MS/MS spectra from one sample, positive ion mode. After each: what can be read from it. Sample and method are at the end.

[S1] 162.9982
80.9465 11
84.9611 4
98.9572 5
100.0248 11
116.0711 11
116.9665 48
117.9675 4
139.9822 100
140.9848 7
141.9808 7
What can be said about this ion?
Likely inorganic or metal-containing ion. (p = 0.80). Retention 3.1 min.

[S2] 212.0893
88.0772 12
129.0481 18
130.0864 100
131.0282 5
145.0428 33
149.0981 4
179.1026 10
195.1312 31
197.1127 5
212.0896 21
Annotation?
Best ion formula, uncertain: C8H15NNaO4+. Retention 3.1 min.

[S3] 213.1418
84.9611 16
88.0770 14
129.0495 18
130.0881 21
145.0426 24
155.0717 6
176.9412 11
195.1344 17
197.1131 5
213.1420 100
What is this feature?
Unknown. Retention 3.1 min.

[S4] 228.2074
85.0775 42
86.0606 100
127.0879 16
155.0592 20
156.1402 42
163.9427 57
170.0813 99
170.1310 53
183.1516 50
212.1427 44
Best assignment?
Best ion formula, uncertain: C12H26N3O+. This scan alone may not settle the call. Retention 3.0 min.

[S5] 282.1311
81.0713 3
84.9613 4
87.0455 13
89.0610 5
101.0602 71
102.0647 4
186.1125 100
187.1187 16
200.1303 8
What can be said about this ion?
Best ion formula, uncertain: C12H21NNaO5+. Another ion of the same compound would help confirm this. (p = 0.88). Retention 3.0 min.

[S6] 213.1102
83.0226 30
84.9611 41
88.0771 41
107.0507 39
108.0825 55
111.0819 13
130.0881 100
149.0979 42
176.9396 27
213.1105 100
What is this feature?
Unknown. Retention 2.9 min.

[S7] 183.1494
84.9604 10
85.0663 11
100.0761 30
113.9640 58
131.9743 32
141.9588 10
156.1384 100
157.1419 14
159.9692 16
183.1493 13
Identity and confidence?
Losses from the precursor: HCN to 156.1384. Ion formula C10H19N2O+; adduct and structure open. This scan alone may not settle the call. Retention 2.9 min.

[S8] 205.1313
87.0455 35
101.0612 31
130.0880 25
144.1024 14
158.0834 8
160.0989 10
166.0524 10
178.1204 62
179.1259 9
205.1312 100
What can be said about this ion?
Losses from the precursor: HCN to 178.1204. Ion formula C10H18N2NaO+; adduct and structure open. This scan alone may not settle the call. Retention 2.9 min.

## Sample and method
Acquired on: Q-Exactive
Run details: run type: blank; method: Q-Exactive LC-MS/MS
Project: 3D-Maize I
Tags: Maize, Metabolomics, LC-MS/MS
